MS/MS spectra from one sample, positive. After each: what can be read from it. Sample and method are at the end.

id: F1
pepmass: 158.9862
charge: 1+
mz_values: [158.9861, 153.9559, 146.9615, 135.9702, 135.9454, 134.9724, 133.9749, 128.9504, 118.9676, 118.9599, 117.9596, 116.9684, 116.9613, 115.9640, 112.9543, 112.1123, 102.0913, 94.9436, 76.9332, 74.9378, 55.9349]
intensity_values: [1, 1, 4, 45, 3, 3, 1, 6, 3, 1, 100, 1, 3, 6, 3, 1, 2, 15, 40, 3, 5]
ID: Reads as inorganic or metal-containing ion. RT = 485 s

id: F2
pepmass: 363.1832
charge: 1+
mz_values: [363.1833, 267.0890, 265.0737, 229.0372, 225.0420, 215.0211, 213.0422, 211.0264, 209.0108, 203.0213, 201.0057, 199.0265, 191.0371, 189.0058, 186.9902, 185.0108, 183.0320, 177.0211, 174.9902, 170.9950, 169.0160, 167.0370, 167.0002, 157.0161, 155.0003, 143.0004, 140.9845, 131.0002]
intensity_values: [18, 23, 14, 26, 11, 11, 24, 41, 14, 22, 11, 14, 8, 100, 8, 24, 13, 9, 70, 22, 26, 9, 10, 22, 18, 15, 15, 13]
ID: Reads as metal adduct ion. RT = 485 s

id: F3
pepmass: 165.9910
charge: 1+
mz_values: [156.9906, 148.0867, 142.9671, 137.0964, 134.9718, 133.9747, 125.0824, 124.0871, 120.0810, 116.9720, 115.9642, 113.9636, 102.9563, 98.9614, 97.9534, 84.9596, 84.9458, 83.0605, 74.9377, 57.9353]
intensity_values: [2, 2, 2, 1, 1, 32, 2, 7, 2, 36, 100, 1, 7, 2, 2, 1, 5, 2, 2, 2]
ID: Reads as inorganic or metal-containing ion. RT = 486 s

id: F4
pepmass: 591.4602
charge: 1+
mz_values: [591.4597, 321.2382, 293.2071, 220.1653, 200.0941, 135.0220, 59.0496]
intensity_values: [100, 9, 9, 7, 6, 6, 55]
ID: Tentative composition C34H64NaO6+. A better scan would help confirm this. RT = 486 s.
Structure candidates for C34H64O6 [M+Na]+, most likely first: 4,7-di(nonanoyloxy)heptyl nonanoate, CCCCCCCCC(=O)OCCCC(CCCOC(=O)CCCCCCCC)OC(=O)CCCCCCCC (0.14); something else (0.86)
Annotated peaks: 59.0496 C3H7O+; 591.4597 precursor

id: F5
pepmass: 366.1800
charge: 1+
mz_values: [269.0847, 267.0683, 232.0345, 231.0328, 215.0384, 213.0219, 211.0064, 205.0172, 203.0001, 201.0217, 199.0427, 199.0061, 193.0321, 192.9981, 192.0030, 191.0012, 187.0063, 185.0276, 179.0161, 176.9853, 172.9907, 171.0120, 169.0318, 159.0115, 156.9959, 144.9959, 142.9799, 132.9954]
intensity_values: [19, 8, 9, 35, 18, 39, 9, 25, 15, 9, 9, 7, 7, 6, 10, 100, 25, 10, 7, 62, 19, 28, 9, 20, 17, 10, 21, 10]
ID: Probably not a sample metabolite as such: calcium adduct ion, CaC14H32NO7+. RT = 486 s

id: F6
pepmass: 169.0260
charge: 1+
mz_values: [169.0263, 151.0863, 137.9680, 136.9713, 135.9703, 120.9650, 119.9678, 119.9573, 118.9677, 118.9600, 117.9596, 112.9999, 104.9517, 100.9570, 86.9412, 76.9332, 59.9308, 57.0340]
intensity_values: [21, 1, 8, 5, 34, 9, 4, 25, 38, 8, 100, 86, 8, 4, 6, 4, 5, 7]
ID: The ion is C4H10O5P+. A better scan would help confirm this. Much of the strong signal is not assigned to this ion. RT = 488 s

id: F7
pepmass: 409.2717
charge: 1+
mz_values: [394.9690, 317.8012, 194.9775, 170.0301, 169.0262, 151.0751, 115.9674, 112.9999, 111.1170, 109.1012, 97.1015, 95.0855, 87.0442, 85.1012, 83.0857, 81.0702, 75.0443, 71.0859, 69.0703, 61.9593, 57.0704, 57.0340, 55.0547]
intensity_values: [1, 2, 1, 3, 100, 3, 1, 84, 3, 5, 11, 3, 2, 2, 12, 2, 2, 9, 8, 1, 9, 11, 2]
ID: C20H42O6P+; most likely C20H41O6P as [M+H]+. No structure assigned. RT = 489 s.
Structure candidates for C20H41O6P [M+H]+, most likely first: CCCCCCCCCCCCCCCC1OCC(COP(=O)(O)OC)O1 (in silico) (0.19); something else (0.81)
Annotated peaks: 57.0340 C3H5O+; 57.0704 C4H9+; 69.0703 C5H9+; 71.0859 C5H11+; 83.0857 C6H11+; 97.1015 C7H13+; 109.1012 C8H13+; 112.9999 CH6O4P+; 169.0262 C4H10O5P+

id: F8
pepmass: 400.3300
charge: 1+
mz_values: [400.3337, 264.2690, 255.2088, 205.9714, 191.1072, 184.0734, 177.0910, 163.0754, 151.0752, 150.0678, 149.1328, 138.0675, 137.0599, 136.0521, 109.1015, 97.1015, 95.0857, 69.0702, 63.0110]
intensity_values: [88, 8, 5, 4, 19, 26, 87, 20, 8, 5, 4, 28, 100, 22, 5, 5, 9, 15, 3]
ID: Low-mass fragments fit 109.1015 C8H13+, 95.0857 C7H11+, 69.0702 C5H9+. RT = 491 s

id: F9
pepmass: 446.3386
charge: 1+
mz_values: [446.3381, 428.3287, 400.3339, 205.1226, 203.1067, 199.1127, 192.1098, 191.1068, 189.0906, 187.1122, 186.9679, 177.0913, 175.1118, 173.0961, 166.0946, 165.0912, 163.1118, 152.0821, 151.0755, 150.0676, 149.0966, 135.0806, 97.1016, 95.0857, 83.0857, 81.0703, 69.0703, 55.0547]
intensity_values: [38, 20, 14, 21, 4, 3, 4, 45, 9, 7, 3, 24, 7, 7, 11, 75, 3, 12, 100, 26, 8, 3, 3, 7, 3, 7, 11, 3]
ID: Neutral losses: H2O to 428.3287, CH2O2 to 400.3339. Candidate ion formulas, none certain: C26H44N3O3+ 0.65; C24H49NO4P+ 0.34. Top candidate: [M+H]+ of C26H43N3O3. Under C26H44N3O3+: peaks explained: 428.3287 C26H42N3O2+, 400.3339 C25H42N3O+, 205.1226 C13H17O2+, 203.1067 C13H15O2+, 191.1068 C12H15O2+, 189.0906 C12H13O2+, 187.1122 C13H15O+, 177.0913 C11H13O2+, 175.1118 C12H15O+, 173.0961 C12H13O+, 165.0912 C10H13O2+, 152.0821 C7H10N3O+, 151.0755 C9H11O2+, 149.0966 C10H13O+, 95.0857 C7H11+, 81.0703 C6H9+, 69.0703 C5H9+. RT = 493 s

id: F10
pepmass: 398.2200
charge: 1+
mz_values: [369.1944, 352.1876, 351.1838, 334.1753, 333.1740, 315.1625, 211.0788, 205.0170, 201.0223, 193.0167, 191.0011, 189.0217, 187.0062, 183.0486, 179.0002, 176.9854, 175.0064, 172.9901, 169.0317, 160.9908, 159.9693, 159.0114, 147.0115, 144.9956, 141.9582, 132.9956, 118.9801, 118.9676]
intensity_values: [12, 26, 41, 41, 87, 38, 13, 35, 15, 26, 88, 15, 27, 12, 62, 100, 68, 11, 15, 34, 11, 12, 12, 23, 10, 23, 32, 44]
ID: Candidate ion formulas, none certain: C17H36NO7S+ 0.09. RT = 495 s

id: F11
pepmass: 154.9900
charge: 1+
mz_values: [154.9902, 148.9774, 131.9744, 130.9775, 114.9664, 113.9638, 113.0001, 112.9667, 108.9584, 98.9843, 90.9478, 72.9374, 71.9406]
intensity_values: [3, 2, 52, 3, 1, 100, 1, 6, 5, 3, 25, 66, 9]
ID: Reads as inorganic or metal-containing ion. RT = 495 s

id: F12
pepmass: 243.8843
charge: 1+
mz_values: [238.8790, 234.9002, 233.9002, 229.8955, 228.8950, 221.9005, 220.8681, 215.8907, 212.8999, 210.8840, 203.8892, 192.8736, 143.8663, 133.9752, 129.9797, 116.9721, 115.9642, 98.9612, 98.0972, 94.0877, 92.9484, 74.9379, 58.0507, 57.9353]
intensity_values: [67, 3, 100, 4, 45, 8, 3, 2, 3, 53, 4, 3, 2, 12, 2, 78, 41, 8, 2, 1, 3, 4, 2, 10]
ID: Reads as inorganic or metal-containing ion. RT = 497 s

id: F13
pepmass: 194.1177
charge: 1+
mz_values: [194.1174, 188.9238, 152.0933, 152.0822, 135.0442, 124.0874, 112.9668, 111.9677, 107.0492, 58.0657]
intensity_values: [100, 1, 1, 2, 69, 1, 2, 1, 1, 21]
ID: Tentatively (4-carboxyphenyl)methyl-trimethylazanium, C[N+](C)(C)Cc1ccc(C(=O)O)cc1 (C11H16NO2, [M]+). RT = 498 s.
Structure candidates for C11H16NO2 [M]+, most likely first: (4-carboxyphenyl)methyl-trimethylazanium, C[N+](C)(C)Cc1ccc(C(=O)O)cc1 (0.58); (3-carboxyphenyl)methyl-trimethylazanium, C[N+](C)(C)Cc1cccc(C(=O)O)c1 (0.06); something else (0.36)
Annotated peaks: 58.0657 C3H8N+; 135.0442 C8H7O2+ loss of C3H9N; 194.1174 precursor

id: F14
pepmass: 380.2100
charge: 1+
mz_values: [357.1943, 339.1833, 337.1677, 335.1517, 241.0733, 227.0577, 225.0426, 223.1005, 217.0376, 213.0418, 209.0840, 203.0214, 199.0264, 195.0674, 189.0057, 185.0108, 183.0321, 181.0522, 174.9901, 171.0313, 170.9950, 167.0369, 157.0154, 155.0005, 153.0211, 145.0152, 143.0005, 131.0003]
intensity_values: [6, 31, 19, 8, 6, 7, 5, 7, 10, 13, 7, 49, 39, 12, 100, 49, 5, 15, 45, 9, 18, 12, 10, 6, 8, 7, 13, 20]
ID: Reads as metal adduct ion. RT = 500 s

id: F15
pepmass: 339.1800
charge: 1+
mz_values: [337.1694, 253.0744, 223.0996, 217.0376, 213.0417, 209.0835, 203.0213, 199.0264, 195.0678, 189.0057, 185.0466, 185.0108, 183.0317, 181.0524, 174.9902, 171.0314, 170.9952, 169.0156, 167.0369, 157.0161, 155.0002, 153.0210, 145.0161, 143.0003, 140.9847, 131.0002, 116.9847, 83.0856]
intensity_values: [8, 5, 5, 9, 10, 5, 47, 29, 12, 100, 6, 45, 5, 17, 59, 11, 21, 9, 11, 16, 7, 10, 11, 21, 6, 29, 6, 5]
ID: Reads as metal adduct ion. RT = 500 s

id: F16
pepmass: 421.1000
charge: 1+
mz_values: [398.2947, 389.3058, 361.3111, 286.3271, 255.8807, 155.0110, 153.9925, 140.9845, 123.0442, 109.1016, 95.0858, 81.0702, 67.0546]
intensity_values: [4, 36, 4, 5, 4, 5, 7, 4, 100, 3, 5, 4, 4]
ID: Low-mass fragments fit 123.0442 C7H7O2+, 95.0858 C7H11+. RT = 500 s

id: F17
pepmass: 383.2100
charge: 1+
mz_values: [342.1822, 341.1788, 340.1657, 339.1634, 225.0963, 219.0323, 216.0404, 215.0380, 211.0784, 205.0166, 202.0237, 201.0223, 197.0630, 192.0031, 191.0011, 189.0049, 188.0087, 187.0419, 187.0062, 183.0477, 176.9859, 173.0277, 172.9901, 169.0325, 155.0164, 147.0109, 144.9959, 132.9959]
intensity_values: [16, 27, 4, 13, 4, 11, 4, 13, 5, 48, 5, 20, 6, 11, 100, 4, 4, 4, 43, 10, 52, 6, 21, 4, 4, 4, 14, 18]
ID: Candidate ion formulas, none certain: C17H35O7S+ 0.70. Top candidate: [M+H]+ of C17H34O7S. Under C17H35O7S+: peaks explained: 205.0166 C7H9O5S+, 201.0223 C8H9O4S+, 197.0630 C10H13O2S+, 191.0011 C6H7O5S+, 187.0062 C7H7O4S+, 183.0477 C9H11O2S+, 176.9859 C5H5O5S+, 173.0277 C7H9O3S+, 172.9901 C6H5O4S+, 169.0325 C8H9O2S+, 147.0109 C5H7O3S+, 144.9959 C5H5O3S+, 132.9959 C4H5O3S+. RT = 502 s

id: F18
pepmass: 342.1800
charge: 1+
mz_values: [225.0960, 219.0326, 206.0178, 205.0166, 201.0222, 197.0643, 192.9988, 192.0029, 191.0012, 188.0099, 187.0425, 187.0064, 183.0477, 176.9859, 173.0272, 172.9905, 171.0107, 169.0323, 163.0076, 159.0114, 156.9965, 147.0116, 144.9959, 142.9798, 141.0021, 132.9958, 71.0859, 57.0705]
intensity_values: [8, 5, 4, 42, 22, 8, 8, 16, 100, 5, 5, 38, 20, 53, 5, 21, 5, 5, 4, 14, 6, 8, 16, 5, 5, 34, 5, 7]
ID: Probably not a sample metabolite as such: calcium adduct ion, CaC13H31N2O4Na+. RT = 503 s

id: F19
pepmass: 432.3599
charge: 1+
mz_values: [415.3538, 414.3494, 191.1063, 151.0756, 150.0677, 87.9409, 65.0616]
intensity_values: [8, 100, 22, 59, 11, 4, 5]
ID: Neutral losses: H2O to 414.3494. Candidate ion formulas, none certain: C26H46N3O2+ 0.56. Top candidate: [M+H]+ of C26H45N3O2. Under C26H46N3O2+: peaks explained: 414.3494 C26H44N3O+, 191.1063 C12H15O2+, 151.0756 C9H11O2+. RT = 508 s

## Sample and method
Organism: Mus musculus
Instrument: Q Exactive
Study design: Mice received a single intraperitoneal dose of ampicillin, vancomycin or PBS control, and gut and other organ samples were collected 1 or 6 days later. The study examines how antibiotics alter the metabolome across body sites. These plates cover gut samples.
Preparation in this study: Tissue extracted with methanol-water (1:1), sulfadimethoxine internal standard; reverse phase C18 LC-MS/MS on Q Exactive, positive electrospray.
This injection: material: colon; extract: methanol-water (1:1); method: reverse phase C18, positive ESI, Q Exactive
Study: ABX 3D Mouse Plates 1-16
